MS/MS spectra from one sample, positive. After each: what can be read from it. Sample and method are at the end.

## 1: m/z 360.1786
{104.9849, 39}
{105.0327, 274} = C7H5O+
{116.0707, 46} = C5H10NO2+
{128.9617, 29}
{130.0301, 27}
{149.0567, 41}
{163.0752, 999} = C10H11O2+ (C10H15NO3 lost)
{164.0501, 33}
{164.0812, 155}
{196.0509, 34}
{203.0033, 36}
{261.0253, 28}
{271.9295, 30}
{309.1703, 31}
What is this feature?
Ion formula C20H26NO5+; adduct and structure open. A better scan would help confirm this. Eluted at 0.6 min.

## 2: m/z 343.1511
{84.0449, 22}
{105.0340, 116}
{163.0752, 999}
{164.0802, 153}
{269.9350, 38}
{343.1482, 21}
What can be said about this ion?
No formula scored well. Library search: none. Eluted at 0.7 min.

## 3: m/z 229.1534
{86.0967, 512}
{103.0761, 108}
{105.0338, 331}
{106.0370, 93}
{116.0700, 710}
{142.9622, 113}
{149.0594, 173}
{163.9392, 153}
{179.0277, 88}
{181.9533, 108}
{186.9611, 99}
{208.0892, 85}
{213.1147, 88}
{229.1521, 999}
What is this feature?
Low-mass fragments fit 116.0700 C5H10NO2+, 103.0761 C5H11O2+, 86.0967 C5H12N+. Often a marker: 86.0967 (leucine or isoleucine immonium); isomers are possible. Candidate ion formulas, none certain: C11H21N2O3+ (score 0.09, explains 38%). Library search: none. Eluted at 0.8 min.

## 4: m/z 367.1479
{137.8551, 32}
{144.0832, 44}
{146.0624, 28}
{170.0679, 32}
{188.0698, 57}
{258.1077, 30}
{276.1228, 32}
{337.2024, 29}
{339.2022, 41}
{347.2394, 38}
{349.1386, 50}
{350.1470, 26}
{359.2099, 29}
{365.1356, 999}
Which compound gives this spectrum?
Ion formula C17H23N2O7+; adduct and structure open. A better scan would help confirm this. Eluted at 0.8 min.

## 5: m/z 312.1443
{105.0325, 104}
{120.0800, 25}
{145.0675, 54}
{149.0073, 24}
{149.0598, 999} = C9H9O2+ (C6H13NO4 lost)
{150.0710, 26}
{248.1301, 57}
{266.1368, 48}
{276.1240, 167} = C15H18NO4+ (2 H2O lost)
{294.0819, 28}
{294.1327, 296} = C15H20NO5+ (H2O lost)
{295.1375, 79}
{295.1927, 26}
{312.1453, 28} = precursor
What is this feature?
Likely formula C15H21NO6 ([M+H]+, ion C15H22NO6+). Eluted at 0.8 min.
Chance of each structure for C15H21NO6 [M+H]+: Cc1ccc(C)c(C(=O)NC2COC(O)C(O)C2(C)O)c1O 0.19 | O=C(OCCN1CC(O)C(O)C(O)C1CO)c1ccccc1 (in silico) 0.16 | something else 0.65

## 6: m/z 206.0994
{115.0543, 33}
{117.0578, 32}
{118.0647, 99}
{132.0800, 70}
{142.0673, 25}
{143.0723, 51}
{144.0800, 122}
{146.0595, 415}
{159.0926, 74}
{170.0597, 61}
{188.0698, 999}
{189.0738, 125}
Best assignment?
Low-mass fragments fit 144.0800 C10H10N+, 132.0800 C9H10N+, 118.0647 C8H8N+. No formula scored well. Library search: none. Eluted at 0.9 min.

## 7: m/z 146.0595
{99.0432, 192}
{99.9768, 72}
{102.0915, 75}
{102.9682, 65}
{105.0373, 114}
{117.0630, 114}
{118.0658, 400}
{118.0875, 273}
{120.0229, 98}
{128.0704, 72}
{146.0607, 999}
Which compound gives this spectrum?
Ion formula probably C9H8NO+. Eluted at 0.9 min.

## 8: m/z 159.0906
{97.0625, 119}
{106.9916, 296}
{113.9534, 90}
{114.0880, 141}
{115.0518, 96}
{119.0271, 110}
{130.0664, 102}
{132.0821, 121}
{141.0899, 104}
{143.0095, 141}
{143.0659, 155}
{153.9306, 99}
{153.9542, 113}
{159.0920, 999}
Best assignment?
Ion formula C10H11N2+; adduct and structure open. A better scan would help confirm this. Eluted at 0.9 min.

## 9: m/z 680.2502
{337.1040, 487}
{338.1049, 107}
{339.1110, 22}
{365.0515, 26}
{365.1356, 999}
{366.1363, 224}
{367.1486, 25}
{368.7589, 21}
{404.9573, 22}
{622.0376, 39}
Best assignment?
Candidate ion formulas, none certain: C27H42N3O17+ (score 0.09, explains 79%). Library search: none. Eluted at 1.0 min.

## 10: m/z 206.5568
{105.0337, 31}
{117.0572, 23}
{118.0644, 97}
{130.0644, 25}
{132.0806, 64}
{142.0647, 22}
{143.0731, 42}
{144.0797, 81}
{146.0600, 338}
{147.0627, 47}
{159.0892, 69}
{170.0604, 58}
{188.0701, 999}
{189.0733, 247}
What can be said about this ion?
No formula scored well. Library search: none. Eluted at 1.0 min.

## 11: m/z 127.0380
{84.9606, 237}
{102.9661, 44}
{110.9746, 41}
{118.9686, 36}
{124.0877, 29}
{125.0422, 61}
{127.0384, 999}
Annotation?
Reads as inorganic or metal-containing ion. A better scan would help confirm this. Eluted at 1.1 min.

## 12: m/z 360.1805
{105.0345, 254} = C7H5O+
{107.0887, 55}
{134.9966, 59}
{149.0595, 120} = C9H9O2+
{159.0044, 44}
{163.0757, 999} = C10H11O2+ (C10H15NO3 lost)
{164.0785, 131}
{166.1230, 52} = C10H16NO+ (C10H10O4 lost)
{200.1250, 52}
{239.1332, 42}
{263.1681, 46}
{294.9556, 52}
{324.2052, 48}
{347.8797, 53}
Which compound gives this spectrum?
Tentatively Di(propylene glycol) dibenzoate, CC(COCC(C)OC(=O)c1ccccc1)OC(=O)c1ccccc1 (C20H22O5, [M+NH4]+). Likely class: Benzene and substituted derivatives. A better scan would help confirm this. Eluted at 1.2 min.
Chance of each structure for C20H22O5 [M+NH4]+: Di(propylene glycol) dibenzoate, CC(COCC(C)OC(=O)c1ccccc1)OC(=O)c1ccccc1 0.56 | 2-(2-benzoyloxypropoxy)propyl benzoate, CC(COC(=O)c1ccccc1)OCC(C)OC(=O)c1ccccc1 0.10 | 2-(1-benzoyloxypropan-2-yloxy)propyl benzoate, CC(COC(=O)c1ccccc1)OC(C)COC(=O)c1ccccc1 0.05 | 3-(3-benzoyloxypropoxy)propyl benzoate, O=C(OCCCOCCCOC(=O)c1ccccc1)c1ccccc1 0.04 | something else 0.25

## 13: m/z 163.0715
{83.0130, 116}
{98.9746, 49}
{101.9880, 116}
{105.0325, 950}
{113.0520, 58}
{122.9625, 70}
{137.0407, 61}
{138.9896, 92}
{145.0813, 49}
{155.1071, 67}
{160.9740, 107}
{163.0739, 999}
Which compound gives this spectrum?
Low-mass fragments fit 83.0130 C4H3O2+. No formula scored well. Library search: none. Eluted at 1.2 min.

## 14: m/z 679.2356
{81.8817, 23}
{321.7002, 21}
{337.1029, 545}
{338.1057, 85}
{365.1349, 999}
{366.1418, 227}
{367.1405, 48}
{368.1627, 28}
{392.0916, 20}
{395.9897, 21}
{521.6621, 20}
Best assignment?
Candidate ion formulas, none certain: C34H40NaO13+ (score 0.28, explains 66%). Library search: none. Eluted at 1.3 min.

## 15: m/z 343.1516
{105.0324, 370}
{106.0370, 23}
{130.0851, 22}
{149.0623, 59}
{154.0694, 22}
{163.0754, 999} = C10H11O2+ (C10H12O3 lost)
{164.0779, 142}
{177.0128, 29}
{187.9997, 22}
{256.9870, 22}
{259.0802, 26}
{277.1542, 23}
{290.1248, 23}
{341.2757, 31}
Which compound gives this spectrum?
[M+H]+ of C20H22O5; a weak lead is Di(propylene glycol) dibenzoate, CC(COCC(C)OC(=O)c1ccccc1)OC(=O)c1ccccc1 or something close to it. A better scan would help confirm this. Eluted at 1.3 min.
Chance of each structure for C20H22O5 [M+H]+: Di(propylene glycol) dibenzoate, CC(COCC(C)OC(=O)c1ccccc1)OC(=O)c1ccccc1 0.41 | 3-(3-benzoyloxypropoxy)propyl benzoate, O=C(OCCCOCCCOC(=O)c1ccccc1)c1ccccc1 0.10 | 2-(2-benzoyloxypropoxy)propyl benzoate, CC(COC(=O)c1ccccc1)OCC(C)OC(=O)c1ccccc1 0.09 | something else 0.40

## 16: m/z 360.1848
{84.0451, 64} = C4H6NO+
{87.0226, 55}
{105.0309, 314}
{135.0154, 81}
{149.0685, 107}
{163.0749, 999} = C10H11O2+ (C7H19NO3S lost)
{164.0815, 112}
{180.0128, 55}
{180.1415, 81}
{212.8870, 57}
{216.8754, 74}
{218.9962, 78}
{276.1581, 62}
{337.3720, 74}
What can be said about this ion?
Ion formula probably C17H30NO5S+. A better scan would help confirm this. Eluted at 1.5 min.

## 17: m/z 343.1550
{93.0548, 22}
{105.0331, 251} = C7H5O+
{106.0361, 71}
{119.0039, 31}
{162.9366, 27}
{163.0441, 68}
{163.0745, 999} = C10H11O2+ (C10H12O3 lost)
{164.0821, 107}
{172.0759, 27}
{196.1132, 26}
{223.0504, 22}
{321.0595, 25}
{322.9785, 22}
{341.1858, 151}
What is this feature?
Likely Di(propylene glycol) dibenzoate, CC(COCC(C)OC(=O)c1ccccc1)OC(=O)c1ccccc1 or a close isomer (C20H22O5, [M+H]+). A better scan would help confirm this. Eluted at 1.7 min.
Chance of each structure for C20H22O5 [M+H]+: Di(propylene glycol) dibenzoate, CC(COCC(C)OC(=O)c1ccccc1)OC(=O)c1ccccc1 0.35 | 2-(2-benzoyloxypropoxy)propyl benzoate, CC(COC(=O)c1ccccc1)OCC(C)OC(=O)c1ccccc1 0.08 | 3-(3-benzoyloxypropoxy)propyl benzoate, O=C(OCCCOCCCOC(=O)c1ccccc1)c1ccccc1 0.07 | 2-(1-benzoyloxypropan-2-yloxy)propyl benzoate, CC(COC(=O)c1ccccc1)OC(C)COC(=O)c1ccccc1 0.06 | something else 0.44

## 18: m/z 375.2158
{86.9768, 81}
{105.0289, 81}
{116.0700, 140}
{132.0500, 76}
{141.0582, 79}
{149.0596, 999} = C9H9O2+
{150.0632, 163}
{175.0330, 79}
{208.9270, 104}
{214.1439, 115}
{243.1295, 90}
{315.1133, 87}
{319.8398, 79}
{375.2114, 98}
Which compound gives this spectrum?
Ion formula probably C22H31O5+. Eluted at 1.7 min.

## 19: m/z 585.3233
{143.1203, 152}
{167.1220, 61}
{171.1109, 172}
{181.0978, 61} = C9H13N2O2+
{199.1132, 60}
{217.1180, 451} = C9H17N2O4+
{294.0532, 57}
{314.1690, 999}
{315.1710, 332}
{337.0918, 87} = C16H17O8+
{415.2175, 207} = C18H31N4O7+ (C8H14N2O2 lost)
{502.5435, 62}
{558.0197, 55}
{585.3268, 624} = precursor
Which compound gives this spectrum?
Likely formula C26H44N6O9 ([M+H]+, ion C26H45N6O9+). A better scan would help confirm this. Eluted at 1.8 min.
Chance of each structure for C26H44N6O9 [M+H]+: CC(N)C(=O)NC(C(=O)NC(C(=O)N1CCCC1C(=O)N1CCCC1C(=O)NC(C(=O)O)C(C)O)C(C)O)C(C)C (in silico) 0.12 | something else 0.88

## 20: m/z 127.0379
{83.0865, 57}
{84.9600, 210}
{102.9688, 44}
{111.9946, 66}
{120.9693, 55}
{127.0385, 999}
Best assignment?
Reads as inorganic or metal-containing ion. A better scan would help confirm this. Eluted at 1.9 min.

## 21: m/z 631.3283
{159.1141, 222}
{187.1056, 261}
{201.1259, 106} = C12H15N3+•
{241.1550, 110} = C12H21N2O3+
{245.1126, 999} = C10H17N2O5+
{246.1161, 232}
{286.1747, 285} = C11H22N6O3+•
{342.2276, 75}
{346.1245, 104}
{346.1624, 230}
{347.1641, 122} = C23H23O3+
{387.2240, 414}
{388.2442, 114} = C18H34N3O6+
{631.3301, 848} = precursor
What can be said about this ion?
Likely formula C27H46N6O11 ([M+H]+, ion C27H47N6O11+). A better scan would help confirm this. Eluted at 1.9 min.

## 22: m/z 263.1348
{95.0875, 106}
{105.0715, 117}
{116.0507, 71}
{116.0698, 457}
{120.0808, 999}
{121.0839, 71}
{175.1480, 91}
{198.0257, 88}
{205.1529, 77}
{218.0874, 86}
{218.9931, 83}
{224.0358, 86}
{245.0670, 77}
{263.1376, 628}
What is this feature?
Low-mass fragments fit 120.0808 C8H10N+, 116.0698 C5H10NO2+. Often a marker: 120.0808 (phenylalanine immonium); isomers are possible. No formula scored well. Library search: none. Eluted at 1.9 min.

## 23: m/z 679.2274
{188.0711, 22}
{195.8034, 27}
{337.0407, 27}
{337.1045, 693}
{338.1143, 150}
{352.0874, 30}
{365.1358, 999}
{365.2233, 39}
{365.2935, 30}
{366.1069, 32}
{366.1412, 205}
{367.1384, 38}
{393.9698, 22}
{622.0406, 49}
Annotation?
Candidate ion formulas, none certain: C38H35N2O10+ (score 0.10, explains 84%). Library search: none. Eluted at 2.0 min.

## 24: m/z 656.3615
{171.1141, 68}
{191.1068, 68} = C12H15O2+
{199.1074, 123} = C9H15N2O3+
{288.1521, 250} = C7H22N5O7+
{337.1073, 296}
{338.1071, 637}
{339.1089, 621}
{385.2065, 999}
{386.2072, 105}
{486.2553, 94} = C21H36N5O8+ (C8H14N2O2 lost)
{487.2651, 89} = C23H39N2O9+ (C6H11N5O lost)
{499.1191, 60}
{557.1342, 60}
{656.3596, 843} = precursor
Best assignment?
Likely formula C29H49N7O10 ([M+H]+, ion C29H50N7O10+). A better scan would help confirm this. Eluted at 2.0 min.
Chance of each structure for C29H49N7O10 [M+H]+: CC(N)C(=O)NC(C(=O)NC(C(=O)N1CCCC1C(=O)N1CCCC1C(=O)NC(C(=O)NC(C)C(=O)O)C(C)O)C(C)O)C(C)C (in silico) 0.12 | something else 0.88

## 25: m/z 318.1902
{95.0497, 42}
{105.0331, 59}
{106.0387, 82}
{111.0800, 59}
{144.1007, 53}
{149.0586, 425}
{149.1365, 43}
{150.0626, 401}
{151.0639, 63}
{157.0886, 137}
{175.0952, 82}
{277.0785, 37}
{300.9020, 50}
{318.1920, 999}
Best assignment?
Ion formula C15H28NO6+; adduct and structure open. A better scan would help confirm this. Eluted at 2.1 min.

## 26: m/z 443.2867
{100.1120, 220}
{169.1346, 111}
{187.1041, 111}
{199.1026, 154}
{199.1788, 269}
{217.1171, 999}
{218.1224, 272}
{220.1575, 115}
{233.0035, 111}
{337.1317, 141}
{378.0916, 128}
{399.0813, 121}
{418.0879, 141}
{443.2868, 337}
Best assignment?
Ion formula probably C21H39N4O6+. A better scan would help confirm this. Eluted at 2.1 min.

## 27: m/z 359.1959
{91.0563, 52}
{105.0331, 218} = C7H5O+
{115.0567, 45}
{119.0832, 50}
{149.0552, 57} = C4H9N2O4+
{163.0754, 999} = C10H11O2+ (C10H16N2O2 lost)
{192.0246, 55}
{223.0077, 62}
{225.1130, 45} = C12H17O4+ (C8H10N2 lost)
{244.1443, 48}
{271.0281, 52}
{328.9978, 48}
{347.0080, 53}
{359.1995, 465} = precursor
Identity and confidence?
Likely formula C20H26N2O4 ([M+H]+, ion C20H27N2O4+). Eluted at 2.1 min.

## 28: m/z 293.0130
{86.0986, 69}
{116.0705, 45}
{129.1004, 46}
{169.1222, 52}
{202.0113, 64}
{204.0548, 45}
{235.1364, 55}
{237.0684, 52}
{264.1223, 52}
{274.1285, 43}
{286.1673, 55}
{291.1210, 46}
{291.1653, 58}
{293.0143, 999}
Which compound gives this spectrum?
Ion formula probably C9H10N4NaO2S2+. A better scan would help confirm this. Eluted at 2.2 min.

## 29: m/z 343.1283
{105.0341, 210} = C7H5O+
{106.0438, 26}
{163.0751, 999} = C10H11O2+ (C8H8N2O3 lost)
{164.0785, 92}
{195.1024, 23}
{213.0682, 43}
{259.0042, 21}
{307.1839, 28}
{343.1280, 564} = precursor
What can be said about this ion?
Likely formula C18H18N2O5 ([M+H]+, ion C18H19N2O5+). A better scan would help confirm this. Eluted at 2.2 min.

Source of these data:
Sample origin: Homo sapiens
Instrument: impact
Run details: method: C18 reverse phase, ESI positive, Maxis Impact HD; clinical group: healthy; extract: ethanol-water (9:1); material: feces; time: day 18
Study: Malawi Legume Study
MassIVE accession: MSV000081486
